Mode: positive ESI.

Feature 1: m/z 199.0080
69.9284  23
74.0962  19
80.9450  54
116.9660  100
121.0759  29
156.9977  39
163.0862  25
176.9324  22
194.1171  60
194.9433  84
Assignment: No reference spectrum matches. Formula: undetermined. Neutral losses: C2H2O to 156.9977.

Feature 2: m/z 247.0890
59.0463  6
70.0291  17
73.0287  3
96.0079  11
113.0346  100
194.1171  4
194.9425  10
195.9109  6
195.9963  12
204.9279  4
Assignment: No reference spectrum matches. Formula: undetermined. Fragments with one fitting formula: 70.0291 C3H4NO+.

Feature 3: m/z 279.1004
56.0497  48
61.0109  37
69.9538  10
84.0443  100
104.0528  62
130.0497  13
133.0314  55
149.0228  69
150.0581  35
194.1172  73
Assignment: Likely gamma-Glutamylmethionine, CSCCC(NC(=O)CCC(N)C(=O)O)C(=O)O (C10H18N2O5S, [M+H]+). Class: Carboxylic acids and derivatives. Estimated probability 0.79.
Ranked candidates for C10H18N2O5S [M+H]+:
  gamma-Glutamylmethionine, CSCCC(NC(=O)CCC(N)C(=O)O)C(=O)O: 0.79
  not listed: 0.21
Annotated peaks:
  56.0497 C3H6N+
  61.0109 C2H5S+
  84.0443 C4H6NO+
  104.0528 C4H10NS+
  130.0497 C5H8NO3+
  133.0314 C5H9O2S+
  149.0228 C8H5O3+
  150.0581 C5H12NO2S+

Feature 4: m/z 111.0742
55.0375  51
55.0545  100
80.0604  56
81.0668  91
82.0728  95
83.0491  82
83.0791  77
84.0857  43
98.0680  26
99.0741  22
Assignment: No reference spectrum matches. Formula: undetermined. Neutral losses: CO to 83.0791.

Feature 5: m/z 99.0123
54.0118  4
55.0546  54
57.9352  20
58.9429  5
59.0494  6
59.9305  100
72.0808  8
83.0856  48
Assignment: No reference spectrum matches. Formula: undetermined.

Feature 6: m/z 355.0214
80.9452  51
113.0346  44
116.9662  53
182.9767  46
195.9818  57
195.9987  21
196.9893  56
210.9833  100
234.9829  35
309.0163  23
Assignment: Reads as inorganic or metal-containing ion. Estimated probability 0.80.

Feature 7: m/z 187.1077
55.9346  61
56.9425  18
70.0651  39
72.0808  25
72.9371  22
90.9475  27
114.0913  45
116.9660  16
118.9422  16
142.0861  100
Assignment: Ion formula probably C8H15N2O3+. The call may need more than this one scan. Much of the strong signal is not assigned to this ion.

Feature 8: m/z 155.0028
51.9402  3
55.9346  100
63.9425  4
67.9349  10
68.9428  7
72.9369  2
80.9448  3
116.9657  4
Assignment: Reads as inorganic or metal-containing ion. Estimated probability 0.65.

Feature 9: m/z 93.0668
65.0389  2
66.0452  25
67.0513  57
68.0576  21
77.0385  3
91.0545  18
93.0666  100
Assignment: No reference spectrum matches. Formula: undetermined.

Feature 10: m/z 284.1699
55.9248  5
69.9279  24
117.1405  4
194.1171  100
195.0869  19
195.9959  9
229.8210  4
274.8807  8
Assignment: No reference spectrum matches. Tentative formulas, best first: C11H26NO7+ (46% of fragment height).

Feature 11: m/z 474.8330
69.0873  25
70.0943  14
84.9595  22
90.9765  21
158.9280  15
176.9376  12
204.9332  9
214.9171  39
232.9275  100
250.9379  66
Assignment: Reads as inorganic or metal-containing ion. Estimated probability 0.80.

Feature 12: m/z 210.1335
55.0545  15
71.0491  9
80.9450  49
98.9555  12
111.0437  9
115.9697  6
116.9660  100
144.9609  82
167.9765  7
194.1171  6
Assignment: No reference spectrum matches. Formula: undetermined.

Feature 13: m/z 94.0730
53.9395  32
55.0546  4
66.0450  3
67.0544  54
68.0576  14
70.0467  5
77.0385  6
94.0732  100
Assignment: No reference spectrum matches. Formula: undetermined.

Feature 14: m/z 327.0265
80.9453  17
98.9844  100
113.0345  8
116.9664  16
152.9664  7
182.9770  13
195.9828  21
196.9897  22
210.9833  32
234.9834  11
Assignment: Reads as inorganic or metal-containing ion. Estimated probability 0.80.

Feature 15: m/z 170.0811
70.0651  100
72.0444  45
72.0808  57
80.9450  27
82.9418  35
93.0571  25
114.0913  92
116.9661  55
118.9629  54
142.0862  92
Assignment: C8H12NO3+; most likely C8H11NO3 as [M+H]+. No structure assigned. Estimated probability 0.75.
Annotated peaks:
  70.0651 C4H8N+
  72.0444 C3H6NO+
  72.0808 C4H10N+
  93.0571 C6H7N+•
  114.0913 C6H12NO+
  142.0862 C7H12NO2+

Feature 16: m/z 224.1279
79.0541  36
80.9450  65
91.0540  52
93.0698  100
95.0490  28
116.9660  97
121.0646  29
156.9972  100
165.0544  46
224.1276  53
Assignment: Ion formula probably C12H18NO3+. The call may need more than this one scan. Much of the strong signal is not assigned to this ion.

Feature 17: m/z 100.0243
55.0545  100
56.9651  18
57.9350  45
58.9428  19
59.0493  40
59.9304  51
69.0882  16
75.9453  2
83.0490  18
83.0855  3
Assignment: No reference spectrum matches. Formula: undetermined.

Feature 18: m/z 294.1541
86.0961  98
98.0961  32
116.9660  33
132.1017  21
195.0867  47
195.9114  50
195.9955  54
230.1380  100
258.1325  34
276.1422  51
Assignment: C12H24NO7+; most likely C12H23NO7 as [M+H]+. No structure assigned. Class: Carboxylic acids and derivatives. Estimated probability 0.84.
Annotated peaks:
  86.0961 C5H12N+
  98.0961 C6H12N+
  132.1017 C6H14NO2+
  195.0867 C7H15O6+
  230.1380 C11H20NO4+
  258.1325 C12H20NO5+

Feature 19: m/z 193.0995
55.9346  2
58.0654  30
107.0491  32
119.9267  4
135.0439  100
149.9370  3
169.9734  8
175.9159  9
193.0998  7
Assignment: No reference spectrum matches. Formula: undetermined. Fragments with one fitting formula: 58.0654 C3H8N+.

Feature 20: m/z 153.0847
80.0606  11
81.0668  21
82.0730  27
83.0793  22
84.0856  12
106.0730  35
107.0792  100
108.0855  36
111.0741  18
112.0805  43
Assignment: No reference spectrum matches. Formula: undetermined. Neutral losses: C2H2O to 111.0741, CH2O2 to 107.0792.

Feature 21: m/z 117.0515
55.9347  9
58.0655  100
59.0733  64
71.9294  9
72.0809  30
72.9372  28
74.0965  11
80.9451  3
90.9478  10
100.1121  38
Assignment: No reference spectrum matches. Formula: undetermined.

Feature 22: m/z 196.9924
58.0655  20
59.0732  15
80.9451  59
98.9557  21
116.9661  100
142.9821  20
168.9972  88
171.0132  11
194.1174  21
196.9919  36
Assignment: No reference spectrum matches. Formula: undetermined. Neutral losses: CO to 168.9972.

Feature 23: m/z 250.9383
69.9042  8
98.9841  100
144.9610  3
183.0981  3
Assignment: Reads as inorganic or metal-containing ion. Estimated probability 0.65.

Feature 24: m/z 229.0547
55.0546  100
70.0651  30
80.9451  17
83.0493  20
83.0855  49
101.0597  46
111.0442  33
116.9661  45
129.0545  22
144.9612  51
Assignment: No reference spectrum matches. Formula: undetermined. Fragments with one fitting formula: 129.0545 C6H9O3+, 111.0442 C6H7O2+, 101.0597 C5H9O2+, 83.0855 C6H11+, 83.0493 C5H7O+, 55.0546 C4H7+.

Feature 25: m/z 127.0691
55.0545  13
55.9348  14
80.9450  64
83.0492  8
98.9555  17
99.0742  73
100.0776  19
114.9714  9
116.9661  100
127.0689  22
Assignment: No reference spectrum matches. Formula: undetermined. Neutral losses: CO to 99.0742.

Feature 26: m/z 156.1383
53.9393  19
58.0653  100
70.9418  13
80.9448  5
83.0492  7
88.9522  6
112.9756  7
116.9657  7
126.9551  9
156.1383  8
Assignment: [M+H]+ of C9H17NO; best candidate, uncertain: Triacetonamine, CC1(C)CC(=O)CC(C)(C)N1. Estimated probability 0.65.
Ranked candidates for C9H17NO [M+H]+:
  Triacetonamine, CC1(C)CC(=O)CC(C)(C)N1: 0.65
  1-ethyl-2,2-dimethylpiperidin-4-one, CCN1CCC(=O)CC1(C)C: 0.06
  6-amino-2,6-dimethylhept-2-en-4-one, CC(C)=CC(=O)CC(C)(C)N: 0.03
  6-amino-2-methyloct-2-en-4-one, CCC(N)CC(=O)C=C(C)C: 0.03
  not listed: 0.23
Annotated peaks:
  58.0653 C3H8N+
  83.0492 C5H7O+
  156.1383 C9H18NO+ (precursor)

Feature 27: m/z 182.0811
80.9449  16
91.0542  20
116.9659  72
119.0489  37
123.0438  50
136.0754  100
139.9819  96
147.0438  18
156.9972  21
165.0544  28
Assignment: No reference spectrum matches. Formula: undetermined. Neutral losses: NH3 to 165.0544, H2O + NH3 to 147.0438, CH2O2 to 136.0754. Fragments with one fitting formula: 91.0542 C7H7+.

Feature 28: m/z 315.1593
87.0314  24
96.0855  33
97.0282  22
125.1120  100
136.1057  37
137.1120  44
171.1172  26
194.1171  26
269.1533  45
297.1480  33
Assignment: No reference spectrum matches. Formula: undetermined. Neutral losses: H2O to 297.1480, CH2O2 to 269.1533. Fragments with one fitting formula: 171.1172 C13H15+.

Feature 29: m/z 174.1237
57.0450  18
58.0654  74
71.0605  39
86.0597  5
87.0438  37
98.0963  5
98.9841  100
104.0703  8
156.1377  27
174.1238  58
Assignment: C7H16N3O2+; most likely C7H15N3O2 as [M+H]+. No structure assigned. Class: Carboxylic acids and derivatives. Estimated probability 0.99.
Annotated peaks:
  57.0450 C2H5N2+
  58.0654 C3H8N+
  71.0605 C3H7N2+
  86.0597 C4H8NO+
  87.0438 C4H7O2+
  98.0963 C6H12N+
  104.0703 C4H10NO2+
  174.1238 C7H16N3O2+ (precursor)

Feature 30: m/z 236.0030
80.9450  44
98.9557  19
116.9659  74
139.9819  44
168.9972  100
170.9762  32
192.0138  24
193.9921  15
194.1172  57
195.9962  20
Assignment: Reads as inorganic or metal-containing ion. Estimated probability 0.65.

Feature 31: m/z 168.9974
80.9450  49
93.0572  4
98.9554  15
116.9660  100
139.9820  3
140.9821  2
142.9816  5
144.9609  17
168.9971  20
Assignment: Reads as inorganic or metal-containing ion. Estimated probability 0.80.

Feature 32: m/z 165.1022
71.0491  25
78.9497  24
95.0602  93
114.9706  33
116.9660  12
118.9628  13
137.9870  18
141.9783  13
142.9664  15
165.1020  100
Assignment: Ion formula probably C9H13N2O+.

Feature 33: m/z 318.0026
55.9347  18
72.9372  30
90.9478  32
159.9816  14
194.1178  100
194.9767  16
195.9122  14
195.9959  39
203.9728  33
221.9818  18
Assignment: Reads as inorganic or metal-containing ion. Estimated probability 0.65.

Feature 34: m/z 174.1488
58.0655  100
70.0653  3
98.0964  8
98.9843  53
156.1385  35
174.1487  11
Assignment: C9H20NO2+; most likely C9H19NO2 as [M+H]+. No structure assigned. Estimated probability 0.89.
Annotated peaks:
  58.0655 C3H8N+
  98.0964 C6H12N+
  156.1385 C9H18NO+
  174.1487 C9H20NO2+ (precursor)
